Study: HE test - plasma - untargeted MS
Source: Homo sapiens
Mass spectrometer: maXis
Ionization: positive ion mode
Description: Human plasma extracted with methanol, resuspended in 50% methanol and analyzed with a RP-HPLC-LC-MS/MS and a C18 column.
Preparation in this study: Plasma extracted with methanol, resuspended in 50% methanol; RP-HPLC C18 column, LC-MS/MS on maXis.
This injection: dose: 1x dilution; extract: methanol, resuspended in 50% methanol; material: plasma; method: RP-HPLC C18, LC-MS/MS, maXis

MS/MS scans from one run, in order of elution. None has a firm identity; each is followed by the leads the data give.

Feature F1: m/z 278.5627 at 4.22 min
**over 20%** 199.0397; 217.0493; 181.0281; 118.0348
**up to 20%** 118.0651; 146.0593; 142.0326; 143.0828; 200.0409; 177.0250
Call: No confident match or formula.

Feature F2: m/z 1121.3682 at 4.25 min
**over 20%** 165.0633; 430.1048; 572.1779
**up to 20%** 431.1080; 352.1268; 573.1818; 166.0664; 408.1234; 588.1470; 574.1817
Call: Best ion formula, uncertain: C48H62N10NaO16S2+. This ion alone may not settle the call. Confidence 0.72.

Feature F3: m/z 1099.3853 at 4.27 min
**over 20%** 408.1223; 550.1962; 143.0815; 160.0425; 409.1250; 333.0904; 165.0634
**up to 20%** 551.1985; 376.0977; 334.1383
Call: Best ion formula, uncertain: C48H63N10O16S2+. Confidence 0.73.
Fragment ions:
  143.0815: C6H11N2O2+
  160.0425: C6H10NO2S+

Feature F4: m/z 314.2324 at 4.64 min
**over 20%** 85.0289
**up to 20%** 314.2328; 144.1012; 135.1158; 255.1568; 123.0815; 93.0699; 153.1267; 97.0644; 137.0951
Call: Best ion formula, uncertain: C17H32NO4+. The call may need more than this one scan. Confidence 0.72.
Fragment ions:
  85.0289: C4H5O2+
  93.0699: C7H9+
  97.0644: C6H9O+
  144.1012: C7H14NO2+
  153.1267: C10H17O+
  314.2328: C17H32NO4+ (precursor)

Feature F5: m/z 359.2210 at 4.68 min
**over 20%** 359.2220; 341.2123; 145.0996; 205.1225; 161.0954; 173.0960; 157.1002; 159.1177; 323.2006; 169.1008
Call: Ion C22H31O4+, likely [M+H]+ of C22H30O4; structure open. Confidence 0.97.
Fragment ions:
  157.1002: C12H13+
  159.1177: C12H15+
  161.0954: C11H13O+
  169.1008: C13H13+
  173.0960: C12H13O+
  205.1225: C13H17O2+
  323.2006: C22H27O2+ loss of 2 H2O
  359.2220: C22H31O4+ (precursor)
Chance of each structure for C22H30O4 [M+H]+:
  Canrenoic acid, CC12CCC(=O)C=C1C=CC1C2CCC2(C)C1CCC2(O)CCC(=O)O 0.12
  CC12CCC(=O)CC1=CCC1C2C(O)CC2(C)C1CCC21CCC(=O)O1 0.07
  CC1C2CCC3=CC(=O)CCC3(C)C23OC3CC1(C)C1(C)CCC(=O)O1 0.05
  none of these 0.76

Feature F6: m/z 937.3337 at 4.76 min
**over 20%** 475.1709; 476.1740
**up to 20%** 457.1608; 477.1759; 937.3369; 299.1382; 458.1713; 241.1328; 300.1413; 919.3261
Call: Tentatively Bilirubin diglucuronide, C=CC1=C(C)C(=Cc2[nH]c(Cc3[nH]c(C=C4NC(=O)C(C)=C4C=C)c(C)c3CCC(=O)OC3OC(C(=O)O)C(O)C(O)C3O)c(CCC(=O)OC3OC(C(=O)O)C(O)C(O)C3O)c2C)NC1=O or a related isomer (C45H52N4O18, [M+H]+). Confidence 0.52.
Fragment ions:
  457.1608: C23H25N2O8+
  475.1709: C23H27N2O9+
  937.3369: C45H53N4O18+ (precursor)
Chance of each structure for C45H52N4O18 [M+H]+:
  Bilirubin diglucuronide, C=CC1=C(C)C(=Cc2[nH]c(Cc3[nH]c(C=C4NC(=O)C(C)=C4C=C)c(C)c3CCC(=O)OC3OC(C(=O)O)C(O)C(O)C3O)c(CCC(=O)OC3OC(C(=O)O)C(O)C(O)C3O)c2C)NC1=O 0.30
  C=CC1=C(C)C(OC(=O)C2OC(O)C(O)C(O)C2O)=NC1=Cc1[nH]c(Cc2[nH]c(C=C3N=C(OC(=O)C4OC(O)C(O)C(O)C4O)C(C=C)=C3C)c(C)c2CCC(=O)O)c(CCC(=O)O)c1C 0.04
  none of these 0.66

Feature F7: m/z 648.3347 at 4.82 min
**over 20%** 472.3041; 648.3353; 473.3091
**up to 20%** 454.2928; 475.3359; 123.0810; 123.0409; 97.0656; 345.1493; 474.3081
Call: Best ion formula, uncertain: C32H51NNaO11+. Confidence 0.54.
Fragment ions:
  97.0656: C6H9O+
  345.1493: C23H21O3+
  454.2928: C26H41NNaO4+
  472.3041: C26H43NNaO5+
  648.3353: C32H51NNaO11+ (precursor)
Chance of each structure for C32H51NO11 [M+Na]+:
  CC(CCC(=O)NCC(=O)O)C1CCC2C3CCC4CC(OC5OC(C(=O)O)C(O)C(O)C5O)CCC4(C)C3CC(O)C12C (in silico) 0.06
  Glycochenodeoxycholic acid 3-glucuronide, CC(CCC(=O)NCC(=O)O)C1CCC2C3C(O)CC4CC(OC5OC(C(=O)O)C(O)C(O)C5O)CCC4(C)C3CCC12C 0.05
  none of these 0.89

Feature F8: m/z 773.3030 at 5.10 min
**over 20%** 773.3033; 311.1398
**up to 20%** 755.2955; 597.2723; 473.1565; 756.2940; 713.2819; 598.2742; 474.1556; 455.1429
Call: Best ion formula, uncertain: C40H45N4O12+. Confidence 0.59.
Fragment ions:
  311.1398: C18H19N2O3+
  455.1429: C20H25NO11+•
  473.1565: C23H25N2O9+
  474.1556: C27H24NO7+
  713.2819: C38H41N4O10+ loss of C2H4O2
  773.3033: C40H45N4O12+ (precursor)

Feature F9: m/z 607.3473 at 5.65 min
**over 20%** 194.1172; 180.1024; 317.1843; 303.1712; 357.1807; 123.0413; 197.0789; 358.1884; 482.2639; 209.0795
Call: Ion C34H47N4O6+, likely [M+H]+ of C34H46N4O6; structure open. This scan alone may not settle the call. Confidence 0.87.
Fragment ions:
  180.1024: C10H14NO2+
  194.1172: C11H16NO2+
  303.1712: C17H23N2O3+
  357.1807: C20H25N2O4+
  358.1884: C20H26N2O4+•
  482.2639: C27H36N3O5+

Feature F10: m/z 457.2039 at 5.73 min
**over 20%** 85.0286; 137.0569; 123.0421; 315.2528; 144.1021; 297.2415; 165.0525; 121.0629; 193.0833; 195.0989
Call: Best ion formula, uncertain: C20H34NaO10+. The call may need more than this one scan. Confidence 0.65.
Fragment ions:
  85.0286: C4H5O2+
  121.0629: C6H10NaO+
  165.0525: C7H10NaO3+

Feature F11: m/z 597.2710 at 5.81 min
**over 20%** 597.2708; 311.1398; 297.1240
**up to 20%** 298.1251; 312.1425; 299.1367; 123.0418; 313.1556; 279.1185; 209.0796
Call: Best ion formula, uncertain: C34H37N4O6+. Confidence 0.73.
Fragment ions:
  297.1240: C17H17N2O3+
  299.1367: C14H21NO6+•
  311.1398: C18H19N2O3+
  313.1556: C18H21N2O3+
  597.2708: C34H37N4O6+ (precursor)
Chance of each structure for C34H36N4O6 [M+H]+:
  C=CC1=C(C)C(=O)NC1=Cc1[nH]c(C=c2[nH]c3c(c2CCC(=O)O)CCCC2=C(CC)C(=O)N=C2C=3)c(CCC(=O)O)c1C 0.11
  C=CC1=C(C)C(C=c2[nH]c(=Cc3[nH]c(C=C4NC(=O)C(C)=C4C=C)c(C)c3CCC(=O)O)c(CCC(=O)OC)c2C)=NC1=O (in silico) 0.03
  none of these 0.86

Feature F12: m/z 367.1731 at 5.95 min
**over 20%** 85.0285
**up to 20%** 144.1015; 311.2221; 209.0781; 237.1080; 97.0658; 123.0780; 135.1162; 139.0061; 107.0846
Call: Small ions: 144.1015 C7H14NO2+, 85.0285 C4H5O2+.

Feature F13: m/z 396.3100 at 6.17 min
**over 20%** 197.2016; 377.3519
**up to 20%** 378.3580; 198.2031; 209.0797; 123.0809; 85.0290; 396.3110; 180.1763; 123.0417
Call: Best ion formula, uncertain: C23H42NO4+. This scan alone may not settle the call. Much of the strong signal is not assigned to this ion.

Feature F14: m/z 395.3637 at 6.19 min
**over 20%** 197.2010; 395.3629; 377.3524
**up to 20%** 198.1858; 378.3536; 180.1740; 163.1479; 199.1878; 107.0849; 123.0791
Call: Best ion formula, uncertain: C24H47N2O2+. Confidence 0.78.
Fragment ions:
  180.1740: C12H22N+
  197.2010: C12H25N2+
  198.1858: C12H24NO+
  377.3524: C24H45N2O+ loss of H2O
  395.3629: C24H47N2O2+ (precursor)
Chance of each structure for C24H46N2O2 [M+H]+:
  1,14-diazacyclohexacosane-2,15-dione, O=C1CCCCCCCCCCCNC(=O)CCCCCCCCCCCN1 0.35
  none of these 0.65

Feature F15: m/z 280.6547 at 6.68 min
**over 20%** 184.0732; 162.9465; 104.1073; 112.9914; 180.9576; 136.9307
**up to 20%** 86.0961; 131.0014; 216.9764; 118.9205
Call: No annotation.

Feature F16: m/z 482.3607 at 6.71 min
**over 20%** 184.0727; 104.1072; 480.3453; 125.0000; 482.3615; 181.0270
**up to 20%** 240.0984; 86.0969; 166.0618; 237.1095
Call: Likely the lipid LPC O-16:0 (C24H52NO6P, [M+H]+). Confidence 0.73.
Fragment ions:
  86.0969: C5H12N+
  104.1072: C5H14NO+
  125.0000: C2H6O4P+
  166.0618: C5H13NO3P+
  181.0270: C5H10O5P+
  184.0727: C5H15NO4P+
  482.3615: C24H53NO6P+ (precursor)

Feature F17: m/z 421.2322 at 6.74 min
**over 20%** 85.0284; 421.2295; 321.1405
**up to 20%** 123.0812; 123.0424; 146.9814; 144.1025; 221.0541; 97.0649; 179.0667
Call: Tentatively Tri(butoxyethyl)phosphate, CCCCOCCOP(=O)(OCCOCCCC)OCCOCCCC (C18H39O7P, [M+Na]+). Confidence 0.58.
Fragment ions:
  85.0284: C4H5O2+
  97.0649: C6H9O+
  146.9814: C2H5NaO4P+
  221.0541: C6H15NaO5P+
  421.2295: C18H39NaO7P+ (precursor)

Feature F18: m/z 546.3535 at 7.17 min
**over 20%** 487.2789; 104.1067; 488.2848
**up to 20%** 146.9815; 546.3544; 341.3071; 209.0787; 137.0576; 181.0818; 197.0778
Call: Likely the lipid LPC 18:0 (C26H54NO7P, [M+Na]+). Confidence 0.83.
Fragment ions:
  104.1067: C5H14NO+
  146.9815: C2H5NaO4P+
  341.3071: C24H39N+•
  487.2789: C23H45NaO7P+ loss of C3H9N
  546.3544: C26H54NNaO7P+ (precursor)

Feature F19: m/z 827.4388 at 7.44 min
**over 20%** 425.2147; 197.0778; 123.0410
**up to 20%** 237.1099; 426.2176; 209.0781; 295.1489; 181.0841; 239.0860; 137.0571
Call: Best ion formula, uncertain: C40H68NaO16+. Confidence 0.71.
Fragment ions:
  239.0860: C19H11+
  295.1489: C23H19+
  425.2147: C20H34NaO8+

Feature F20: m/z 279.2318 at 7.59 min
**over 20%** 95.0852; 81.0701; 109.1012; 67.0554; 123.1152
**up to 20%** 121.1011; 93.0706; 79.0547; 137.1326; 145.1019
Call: Likely the lipid FA 18:3 (C18H30O2, [M+H]+). Confidence 0.80.
Fragment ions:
  79.0547: C6H7+
  81.0701: C6H9+
  93.0706: C7H9+
  95.0852: C7H11+
  109.1012: C8H13+
  121.1011: C9H13+
  137.1326: C10H17+
  145.1019: C11H13+

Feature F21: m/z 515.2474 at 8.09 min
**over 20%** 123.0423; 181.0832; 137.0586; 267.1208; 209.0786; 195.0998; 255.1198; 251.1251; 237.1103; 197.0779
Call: Best ion formula, uncertain: C21H35N6O9+. The call may need more than this one scan. Confidence 0.61.
Fragment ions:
  251.1251: C10H15N6O2+
  267.1208: C10H15N6O3+

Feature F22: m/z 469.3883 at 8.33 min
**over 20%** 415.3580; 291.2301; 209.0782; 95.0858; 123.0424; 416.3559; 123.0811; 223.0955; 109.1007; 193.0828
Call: Small ions: 95.0858 C7H11+.

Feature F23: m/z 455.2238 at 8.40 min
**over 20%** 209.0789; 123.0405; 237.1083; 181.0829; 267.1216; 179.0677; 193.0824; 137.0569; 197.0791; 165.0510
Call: Ion C21H36NaO9+, likely [M+Na]+ of C21H36O9; structure open. This scan alone may not settle the call. Confidence 0.86.

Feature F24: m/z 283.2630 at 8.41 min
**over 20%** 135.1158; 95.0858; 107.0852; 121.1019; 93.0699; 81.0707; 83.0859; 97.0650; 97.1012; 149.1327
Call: Ion C18H35O2+, likely [M+H]+ of C18H34O2; structure open. Class: Fatty Acyls. Confidence 0.85.
Fragment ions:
  81.0707: C6H9+
  83.0859: C6H11+
  93.0699: C7H9+
  95.0858: C7H11+
  97.0650: C6H9O+
  97.1012: C7H13+
  107.0852: C8H11+
  121.1019: C9H13+
  149.1327: C11H17+

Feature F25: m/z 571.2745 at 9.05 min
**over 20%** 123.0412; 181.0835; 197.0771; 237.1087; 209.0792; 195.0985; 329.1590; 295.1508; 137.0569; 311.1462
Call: Not annotated.

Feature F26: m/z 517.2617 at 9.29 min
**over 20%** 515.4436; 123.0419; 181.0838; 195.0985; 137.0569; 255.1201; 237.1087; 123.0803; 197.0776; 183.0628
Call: Not annotated.

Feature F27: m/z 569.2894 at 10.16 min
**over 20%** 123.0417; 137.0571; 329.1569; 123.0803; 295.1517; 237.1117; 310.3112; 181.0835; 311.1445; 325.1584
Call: Unknown.

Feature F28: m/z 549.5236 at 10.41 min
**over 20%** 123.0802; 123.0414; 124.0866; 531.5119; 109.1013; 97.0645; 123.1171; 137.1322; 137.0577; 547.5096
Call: Small ions: 137.1322 C10H17+, 124.0866 C6H10N3+, 123.1171 C9H15+, 109.1013 C8H13+, 97.0645 C6H9O+.

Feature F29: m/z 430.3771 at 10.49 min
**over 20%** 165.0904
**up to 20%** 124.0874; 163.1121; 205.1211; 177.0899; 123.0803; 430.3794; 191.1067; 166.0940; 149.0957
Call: Best ion formula, uncertain: C29H49O2+. The selected precursor is its M+1 isotope peak. Confidence 0.59.

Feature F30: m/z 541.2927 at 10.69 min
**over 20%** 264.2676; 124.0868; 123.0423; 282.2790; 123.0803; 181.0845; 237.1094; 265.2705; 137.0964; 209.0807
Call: Small ions: 137.0964 C9H13O+, 124.0868 C6H10N3+.

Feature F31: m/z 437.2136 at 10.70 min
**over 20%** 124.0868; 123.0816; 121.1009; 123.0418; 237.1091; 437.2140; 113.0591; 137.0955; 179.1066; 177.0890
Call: Small ions: 124.0868 C6H10N3+, 121.1009 C9H13+.

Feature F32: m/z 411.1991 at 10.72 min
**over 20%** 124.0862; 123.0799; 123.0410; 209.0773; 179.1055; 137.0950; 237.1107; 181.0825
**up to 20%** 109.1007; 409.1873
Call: Small ions: 109.1007 C8H13+.

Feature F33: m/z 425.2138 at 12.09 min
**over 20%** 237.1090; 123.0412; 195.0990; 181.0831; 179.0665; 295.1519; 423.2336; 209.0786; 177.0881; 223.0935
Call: Ion C20H34NaO8+, likely [M+Na]+ of C20H34O8; structure open. Confidence 0.89.
Fragment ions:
  177.0881: C9H14NaO2+
  223.0935: C10H16NaO4+
  295.1519: C14H24NaO5+

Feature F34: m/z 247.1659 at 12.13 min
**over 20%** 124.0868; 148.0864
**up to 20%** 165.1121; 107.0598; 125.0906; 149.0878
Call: Best ion formula, uncertain: C12H19N6+. Confidence 0.74.
Fragment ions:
  107.0598: C6H7N2+
  124.0868: C6H10N3+
  148.0864: C8H10N3+ loss of C4H9N3
